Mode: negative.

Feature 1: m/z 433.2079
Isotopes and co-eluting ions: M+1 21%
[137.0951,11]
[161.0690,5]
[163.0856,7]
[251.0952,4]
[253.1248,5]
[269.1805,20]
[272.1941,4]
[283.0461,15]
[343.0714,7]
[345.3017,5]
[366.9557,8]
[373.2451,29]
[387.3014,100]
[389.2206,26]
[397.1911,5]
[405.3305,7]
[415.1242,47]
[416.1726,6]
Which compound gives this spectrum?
Best ion formula, uncertain: C20H33O10-. A better scan would help confirm this. Some main peaks are unassigned, so the spectrum may be mixed. tR 40.2 min. Energy setting: 35.

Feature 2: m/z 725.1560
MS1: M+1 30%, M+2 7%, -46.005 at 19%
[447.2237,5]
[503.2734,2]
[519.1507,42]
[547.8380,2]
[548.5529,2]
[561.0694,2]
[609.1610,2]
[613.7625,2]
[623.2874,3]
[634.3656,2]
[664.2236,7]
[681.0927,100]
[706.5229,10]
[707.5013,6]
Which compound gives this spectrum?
Best ion formula, uncertain: C31H33O20-. A better scan would help confirm this. tR 39.8 min. Energy setting: 35.
Peaks:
- 519.1507 C25H27O12-
- 681.0927 C28H25O20- loss of C3H8

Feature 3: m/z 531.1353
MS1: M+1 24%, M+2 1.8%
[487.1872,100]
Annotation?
Best ion formula, uncertain: C22H27O15-. A better scan would help confirm this. Some main peaks are unassigned, so the spectrum may be mixed. tR 39.8 min. Energy setting: 35.

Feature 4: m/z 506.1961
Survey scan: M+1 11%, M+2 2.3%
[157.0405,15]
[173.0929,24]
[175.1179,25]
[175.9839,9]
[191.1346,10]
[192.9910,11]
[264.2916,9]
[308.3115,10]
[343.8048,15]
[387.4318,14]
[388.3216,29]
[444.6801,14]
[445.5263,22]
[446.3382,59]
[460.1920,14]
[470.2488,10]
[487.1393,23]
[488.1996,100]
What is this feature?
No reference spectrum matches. No confident formula. Losses from the precursor: CH2O2 to 460.1920. tR 40.1 min. Energy setting: 35.

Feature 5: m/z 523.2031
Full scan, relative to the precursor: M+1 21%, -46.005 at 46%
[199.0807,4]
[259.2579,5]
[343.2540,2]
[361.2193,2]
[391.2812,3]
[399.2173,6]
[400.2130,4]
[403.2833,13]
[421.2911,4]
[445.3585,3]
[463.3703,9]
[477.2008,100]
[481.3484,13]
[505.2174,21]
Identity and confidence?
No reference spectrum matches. Formula candidates: C23H31N4O10- 0.10. tR 39.9 min. Energy setting: 35.

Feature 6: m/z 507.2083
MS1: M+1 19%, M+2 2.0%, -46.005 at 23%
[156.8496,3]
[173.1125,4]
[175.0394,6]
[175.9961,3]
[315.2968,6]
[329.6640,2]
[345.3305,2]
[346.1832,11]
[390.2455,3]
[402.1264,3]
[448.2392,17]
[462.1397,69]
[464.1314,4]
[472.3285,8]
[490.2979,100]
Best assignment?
Best ion formula, uncertain: C22H35O13-. Another ion of the same compound would help confirm this. Some main peaks are unassigned, so the spectrum may be mixed. tR 40.1 min. Energy setting: 35.

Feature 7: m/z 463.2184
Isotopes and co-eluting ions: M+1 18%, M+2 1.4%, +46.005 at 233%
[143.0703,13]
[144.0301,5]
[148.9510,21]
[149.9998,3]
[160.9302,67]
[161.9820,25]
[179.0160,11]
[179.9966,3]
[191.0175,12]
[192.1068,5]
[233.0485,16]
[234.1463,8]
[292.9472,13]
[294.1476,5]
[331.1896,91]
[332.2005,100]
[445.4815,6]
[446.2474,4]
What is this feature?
Best ion formula, uncertain: C21H35O11-. Another ion of the same compound would help confirm this. tR 40.3 min. Energy setting: 35.

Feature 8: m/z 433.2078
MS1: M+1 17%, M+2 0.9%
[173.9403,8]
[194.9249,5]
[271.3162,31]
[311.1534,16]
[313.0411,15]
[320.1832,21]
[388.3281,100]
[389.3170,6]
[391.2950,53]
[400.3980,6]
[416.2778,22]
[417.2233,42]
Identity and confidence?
Best ion formula, uncertain: C20H33O10-. A better scan would help confirm this. Some main peaks are unassigned, so the spectrum may be mixed. tR 40.2 min. Energy setting: 35.

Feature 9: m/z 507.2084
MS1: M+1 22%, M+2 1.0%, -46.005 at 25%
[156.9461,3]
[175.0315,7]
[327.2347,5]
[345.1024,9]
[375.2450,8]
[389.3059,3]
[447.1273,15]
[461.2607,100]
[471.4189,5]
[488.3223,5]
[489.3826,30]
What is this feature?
Best ion formula, uncertain: C22H35O13-. Another ion of the same compound would help confirm this. Some main peaks are unassigned, so the spectrum may be mixed. tR 40.3 min. Energy setting: 35.

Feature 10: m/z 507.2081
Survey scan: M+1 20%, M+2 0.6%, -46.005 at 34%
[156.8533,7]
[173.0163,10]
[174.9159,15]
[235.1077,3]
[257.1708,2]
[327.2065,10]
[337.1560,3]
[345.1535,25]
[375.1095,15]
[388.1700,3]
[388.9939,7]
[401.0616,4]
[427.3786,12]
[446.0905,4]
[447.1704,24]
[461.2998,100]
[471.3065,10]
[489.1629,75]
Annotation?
Best ion formula, uncertain: C22H35O13-. Another ion of the same compound would help confirm this. Some main peaks are unassigned, so the spectrum may be mixed. tR 40.3 min. Energy setting: 35.

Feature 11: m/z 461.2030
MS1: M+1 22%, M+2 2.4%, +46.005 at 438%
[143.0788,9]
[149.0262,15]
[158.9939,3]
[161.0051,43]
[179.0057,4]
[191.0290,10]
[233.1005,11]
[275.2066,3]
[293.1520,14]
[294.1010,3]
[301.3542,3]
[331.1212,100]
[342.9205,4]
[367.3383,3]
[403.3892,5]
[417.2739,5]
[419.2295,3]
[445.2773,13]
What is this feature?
Best ion formula, uncertain: C21H33O11-. A better scan would help confirm this. tR 40.2 min. Energy setting: 35.

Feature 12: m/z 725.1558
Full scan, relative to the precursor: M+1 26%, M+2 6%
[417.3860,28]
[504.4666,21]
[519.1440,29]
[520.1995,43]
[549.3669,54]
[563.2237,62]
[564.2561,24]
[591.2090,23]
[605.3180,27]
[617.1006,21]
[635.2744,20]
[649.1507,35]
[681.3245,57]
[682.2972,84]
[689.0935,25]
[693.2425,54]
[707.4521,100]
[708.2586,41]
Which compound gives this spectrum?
Best ion formula, uncertain: C31H33O20-. A better scan would help confirm this. Some main peaks are unassigned, so the spectrum may be mixed. tR 39.9 min. Energy setting: 35.

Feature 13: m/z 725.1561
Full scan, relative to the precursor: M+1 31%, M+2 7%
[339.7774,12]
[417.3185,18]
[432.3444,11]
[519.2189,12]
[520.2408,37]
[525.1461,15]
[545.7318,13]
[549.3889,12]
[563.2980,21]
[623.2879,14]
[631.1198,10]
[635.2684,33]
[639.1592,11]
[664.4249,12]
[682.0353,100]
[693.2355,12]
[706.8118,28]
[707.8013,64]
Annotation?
Best ion formula, uncertain: C31H33O20-. A better scan would help confirm this. Some main peaks are unassigned, so the spectrum may be mixed. tR 39.8 min. Energy setting: 35.

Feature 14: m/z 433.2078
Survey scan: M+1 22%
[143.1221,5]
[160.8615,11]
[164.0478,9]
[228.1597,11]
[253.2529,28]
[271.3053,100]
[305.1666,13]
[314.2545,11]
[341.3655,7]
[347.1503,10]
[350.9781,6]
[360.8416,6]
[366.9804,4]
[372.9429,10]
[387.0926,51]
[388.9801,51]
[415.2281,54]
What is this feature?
Best ion formula, uncertain: C20H33O10-. A better scan would help confirm this. Some main peaks are unassigned, so the spectrum may be mixed. tR 40.1 min. Energy setting: 35.

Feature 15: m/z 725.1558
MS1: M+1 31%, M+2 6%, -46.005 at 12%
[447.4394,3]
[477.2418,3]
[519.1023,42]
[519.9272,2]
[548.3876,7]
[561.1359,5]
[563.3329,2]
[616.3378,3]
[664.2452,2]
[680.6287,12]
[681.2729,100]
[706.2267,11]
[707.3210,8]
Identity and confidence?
Best ion formula, uncertain: C31H33O20-. A better scan would help confirm this. Some main peaks are unassigned, so the spectrum may be mixed. tR 39.8 min. Energy setting: 35.

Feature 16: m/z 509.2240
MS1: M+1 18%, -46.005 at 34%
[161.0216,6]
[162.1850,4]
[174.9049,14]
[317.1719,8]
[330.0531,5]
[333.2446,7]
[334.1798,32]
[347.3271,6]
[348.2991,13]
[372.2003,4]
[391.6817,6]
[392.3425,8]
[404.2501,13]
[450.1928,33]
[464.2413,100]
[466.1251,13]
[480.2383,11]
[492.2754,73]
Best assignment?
Best ion formula, uncertain: C22H37O13-. Another ion of the same compound would help confirm this. Some main peaks are unassigned, so the spectrum may be mixed. tR 40.3 min. Energy setting: 35.

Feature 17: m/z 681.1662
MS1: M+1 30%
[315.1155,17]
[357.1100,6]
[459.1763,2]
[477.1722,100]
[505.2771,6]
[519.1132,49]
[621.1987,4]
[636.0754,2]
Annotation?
Best ion formula, uncertain: C30H33O18-. A better scan would help confirm this. tR 39.9 min. Energy setting: 35.

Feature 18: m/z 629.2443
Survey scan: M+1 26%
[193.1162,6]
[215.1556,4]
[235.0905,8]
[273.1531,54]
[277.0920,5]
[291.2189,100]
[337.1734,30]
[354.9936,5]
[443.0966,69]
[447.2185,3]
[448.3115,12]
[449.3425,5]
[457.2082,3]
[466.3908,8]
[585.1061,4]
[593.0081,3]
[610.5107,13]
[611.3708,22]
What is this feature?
Best ion formula, uncertain: C29H41O15-. A better scan would help confirm this. Some main peaks are unassigned, so the spectrum may be mixed. tR 40.3 min. Energy setting: 35.

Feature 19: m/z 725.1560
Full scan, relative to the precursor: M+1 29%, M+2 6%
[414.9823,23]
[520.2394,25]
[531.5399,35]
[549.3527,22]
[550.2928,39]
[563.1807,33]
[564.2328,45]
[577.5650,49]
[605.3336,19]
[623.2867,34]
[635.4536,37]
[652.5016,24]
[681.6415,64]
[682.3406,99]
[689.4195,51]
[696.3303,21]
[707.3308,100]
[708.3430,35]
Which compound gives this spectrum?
Best ion formula, uncertain: C31H33O20-. A better scan would help confirm this. Some main peaks are unassigned, so the spectrum may be mixed. tR 39.9 min. Energy setting: 35.

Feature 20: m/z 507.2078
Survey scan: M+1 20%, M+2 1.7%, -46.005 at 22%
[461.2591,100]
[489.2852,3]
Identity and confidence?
Best ion formula, uncertain: C22H35O13-. Another ion of the same compound would help confirm this. Some main peaks are unassigned, so the spectrum may be mixed. tR 39.8 min. Energy setting: 35.

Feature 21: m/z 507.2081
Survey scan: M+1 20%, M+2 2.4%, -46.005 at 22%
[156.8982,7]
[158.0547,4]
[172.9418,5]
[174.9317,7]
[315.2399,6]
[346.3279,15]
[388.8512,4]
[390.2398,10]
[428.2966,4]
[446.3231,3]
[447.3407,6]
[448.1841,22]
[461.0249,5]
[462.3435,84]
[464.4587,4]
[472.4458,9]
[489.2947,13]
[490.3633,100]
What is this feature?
Best ion formula, uncertain: C22H35O13-. Another ion of the same compound would help confirm this. Some main peaks are unassigned, so the spectrum may be mixed. tR 40.1 min. Energy setting: 35.

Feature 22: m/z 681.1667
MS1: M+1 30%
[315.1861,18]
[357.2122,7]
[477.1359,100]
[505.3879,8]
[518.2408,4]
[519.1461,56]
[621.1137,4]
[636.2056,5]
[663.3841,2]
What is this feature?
Best ion formula, uncertain: C30H33O18-. A better scan would help confirm this. tR 39.8 min. Energy setting: 35.

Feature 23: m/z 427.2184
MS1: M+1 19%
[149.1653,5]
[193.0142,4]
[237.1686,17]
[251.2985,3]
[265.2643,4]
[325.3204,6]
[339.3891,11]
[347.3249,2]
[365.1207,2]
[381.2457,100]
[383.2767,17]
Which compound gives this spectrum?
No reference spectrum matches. Formula candidates: C22H36ClN2O2S- 0.08. tR 40.0 min. Energy setting: 35.

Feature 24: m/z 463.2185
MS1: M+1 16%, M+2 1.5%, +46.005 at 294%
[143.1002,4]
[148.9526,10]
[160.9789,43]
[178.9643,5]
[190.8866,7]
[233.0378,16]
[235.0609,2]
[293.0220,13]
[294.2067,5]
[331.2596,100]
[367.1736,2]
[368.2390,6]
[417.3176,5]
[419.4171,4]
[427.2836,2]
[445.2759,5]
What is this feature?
Best ion formula, uncertain: C21H35O11-. A better scan would help confirm this. Some main peaks are unassigned, so the spectrum may be mixed. tR 40.3 min. Energy setting: 35.

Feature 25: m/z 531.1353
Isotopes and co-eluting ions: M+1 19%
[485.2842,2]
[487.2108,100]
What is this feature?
Best ion formula, uncertain: C22H27O15-. A better scan would help confirm this. Some main peaks are unassigned, so the spectrum may be mixed. tR 39.8 min. Energy setting: 35.

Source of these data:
Listed for the study as a whole: Petroselinum crispum, blank sample
Acquired on: LTQ-FT (Thermo Fisher Scientific)
This injection: treatment: greenhouse grown; tissue: shoot; organism: Petroselinum crispum; cultivar: Paramount
Title: LC-MS analysis of parsley
Repository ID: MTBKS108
